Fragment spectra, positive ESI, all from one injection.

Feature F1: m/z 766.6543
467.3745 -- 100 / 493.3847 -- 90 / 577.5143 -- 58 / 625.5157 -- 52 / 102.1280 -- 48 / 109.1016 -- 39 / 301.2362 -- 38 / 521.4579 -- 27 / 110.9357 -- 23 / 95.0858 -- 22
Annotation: Ion formula probably C46H88NO7+. The spectrum may be mixed. Eluted at 1407 s. CE 25.

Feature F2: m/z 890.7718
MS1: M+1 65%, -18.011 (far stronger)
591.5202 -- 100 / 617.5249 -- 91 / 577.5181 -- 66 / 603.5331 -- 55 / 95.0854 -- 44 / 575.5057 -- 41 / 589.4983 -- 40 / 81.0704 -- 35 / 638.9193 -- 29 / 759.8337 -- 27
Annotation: Low-mass fragments fit 95.0854 C7H11+, 81.0704 C6H9+. Formula: undetermined. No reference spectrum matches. Eluted at 1408 s. CE 25.

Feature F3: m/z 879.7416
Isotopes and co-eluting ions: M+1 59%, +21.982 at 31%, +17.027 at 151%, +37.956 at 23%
879.7392 -- 100 C55H100NaO6+ (precursor) / 578.5233 -- 7 / 580.5341 -- 7 / 606.5566 -- 7 / 623.4994 -- 7 / 577.5206 -- 6 C37H69O4+ / 579.5280 -- 6 / 597.4843 -- 6 C37H66NaO4+ / 605.5464 -- 4 / 599.5014 -- 4 C37H68NaO4+
Annotation: Likely formula C55H100O6 ([M+Na]+, ion C55H100NaO6+). A better scan would help confirm this. Eluted at 1412 s. CE 25.

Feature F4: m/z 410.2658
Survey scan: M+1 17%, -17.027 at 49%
155.0102 -- 100 C3H8O5P+ / 301.2313 -- 24 / 239.2365 -- 19 C16H31O+ (loss of C3H10NO5P) / 95.0860 -- 16 C7H11+ / 393.2384 -- 16 / 83.0860 -- 12 C6H11+ / 123.1168 -- 10 C9H15+ / 219.1190 -- 7 / 174.8553 -- 7 / 88.9067 -- 7
Annotation: Ion formula probably C19H41NO6P+. A better scan would help confirm this. Eluted at 1415 s. CE 25.
Structure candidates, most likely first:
CPA(16:0/0:0), CCCCCCCCCCCCCCCC(=O)OCC1COP(=O)(O)O1 as [M+NH4]+ (0.42)
C=CCCCCOC(COCCCCCCCC)COP(=O)(O)OCCN as [M+H]+ (0.07)
none of these (0.51)

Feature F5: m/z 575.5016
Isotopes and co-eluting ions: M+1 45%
575.5018 -- 100 C37H67O4+ (precursor) / 95.0857 -- 24 C7H11+ / 81.0703 -- 21 C6H9+ / 109.1015 -- 14 C8H13+ / 83.0860 -- 10 C6H11+ / 123.1165 -- 10 C9H15+ / 239.2369 -- 8 C16H31O+ / 85.1015 -- 7 C6H13+ / 97.1012 -- 6 C7H13+ / 228.0268 -- 6
Annotation: The ion is C37H67O4+. A better scan would help confirm this. Eluted at 1416 s. CE 25.

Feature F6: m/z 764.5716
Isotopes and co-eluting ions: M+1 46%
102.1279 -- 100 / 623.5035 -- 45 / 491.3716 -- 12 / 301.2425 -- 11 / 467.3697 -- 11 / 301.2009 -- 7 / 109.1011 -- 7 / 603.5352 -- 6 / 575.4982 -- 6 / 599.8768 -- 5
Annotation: Low-mass fragments fit 109.1011 C8H13+, 102.1279 C6H16N+. Formula: undetermined. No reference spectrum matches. Eluted at 1420 s. CE 25.

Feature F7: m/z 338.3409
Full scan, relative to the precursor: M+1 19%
338.3417 -- 100 C22H44NO+ (precursor) / 88.1129 -- 46 C5H14N+ / 97.1013 -- 43 C7H13+ / 321.3143 -- 39 / 81.0703 -- 32 C6H9+ / 95.0859 -- 29 C7H11+ / 108.0524 -- 29 / 176.0632 -- 27 / 83.0862 -- 25 C6H11+
Annotation: Tentatively amylamine-C17:1, CCCCCCC=CCCCCCCCCC(=O)NCCCCC or a related isomer (C22H43NO, [M+H]+). Eluted at 1424 s. CE 25.
Structure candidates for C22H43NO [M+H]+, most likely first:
amylamine-C17:1, CCCCCCC=CCCCCCCCCC(=O)NCCCCC (0.57)
none of these (0.43)

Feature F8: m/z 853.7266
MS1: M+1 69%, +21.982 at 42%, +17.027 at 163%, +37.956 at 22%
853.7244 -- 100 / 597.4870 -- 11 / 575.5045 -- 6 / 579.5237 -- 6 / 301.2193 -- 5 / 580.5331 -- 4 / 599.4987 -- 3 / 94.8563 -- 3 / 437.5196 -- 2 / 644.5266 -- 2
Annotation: Ion formula probably C53H98NaO6+. This ion alone may not settle the call. Eluted at 1427 s. CE 25.

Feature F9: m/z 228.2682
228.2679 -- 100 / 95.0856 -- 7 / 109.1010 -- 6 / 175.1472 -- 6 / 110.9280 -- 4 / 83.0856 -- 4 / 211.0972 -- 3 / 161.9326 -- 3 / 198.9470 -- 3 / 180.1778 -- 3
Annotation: Ion formula probably C15H34N+. The spectrum may be mixed. Eluted at 1429 s. CE 25.

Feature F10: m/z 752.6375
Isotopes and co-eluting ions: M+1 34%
453.3587 -- 100 C27H49O5+ / 577.5139 -- 100 / 301.2158 -- 91 C20H29O2+ / 479.3714 -- 88 / 88.1125 -- 51 / 95.0862 -- 50 C7H11+ / 301.2480 -- 50 / 144.8953 -- 44 / 239.1531 -- 38 C13H21NO3+• / 285.3546 -- 38
Annotation: Ion formula probably C45H86NO7+. Eluted at 1430 s. CE 25.

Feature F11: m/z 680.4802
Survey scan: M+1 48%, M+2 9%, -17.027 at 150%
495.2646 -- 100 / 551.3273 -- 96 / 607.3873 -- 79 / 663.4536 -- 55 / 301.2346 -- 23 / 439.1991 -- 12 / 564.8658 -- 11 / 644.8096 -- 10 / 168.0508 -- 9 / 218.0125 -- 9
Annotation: The ion is C42H67NO4P+. This ion alone may not settle the call. Eluted at 1430 s. CE 25.

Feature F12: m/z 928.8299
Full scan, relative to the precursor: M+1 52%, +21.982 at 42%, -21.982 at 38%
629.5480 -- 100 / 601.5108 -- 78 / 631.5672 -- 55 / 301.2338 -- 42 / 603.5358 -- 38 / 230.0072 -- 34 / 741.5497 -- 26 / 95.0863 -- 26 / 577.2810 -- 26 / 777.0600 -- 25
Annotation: The ion is C59H110NO6+. Eluted at 1436 s. CE 25.

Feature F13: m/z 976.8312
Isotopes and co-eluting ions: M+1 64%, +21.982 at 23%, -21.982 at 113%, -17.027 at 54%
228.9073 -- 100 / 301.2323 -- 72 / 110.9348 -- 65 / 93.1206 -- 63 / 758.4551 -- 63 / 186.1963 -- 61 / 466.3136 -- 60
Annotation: Ion formula probably C63H110NO6+. Some main peaks are unassigned, so the spectrum may be mixed. Eluted at 1438 s. CE 25.

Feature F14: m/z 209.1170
191.1065 -- 100 C12H15O2+ (loss of H2O) / 209.1164 -- 52 C12H17O3+ (precursor) / 163.0748 -- 41 C10H11O2+ (loss of C2H6O) / 163.1137 -- 37
Annotation: Ion formula probably C12H17O3+. The call may need more than this one scan. Eluted at 1440 s. CE 25.

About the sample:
Instrument: Thermo Q Exactive Plus Orbitrap
Run type: pooled QC
Method: positive mode, reversed phase C18
Sample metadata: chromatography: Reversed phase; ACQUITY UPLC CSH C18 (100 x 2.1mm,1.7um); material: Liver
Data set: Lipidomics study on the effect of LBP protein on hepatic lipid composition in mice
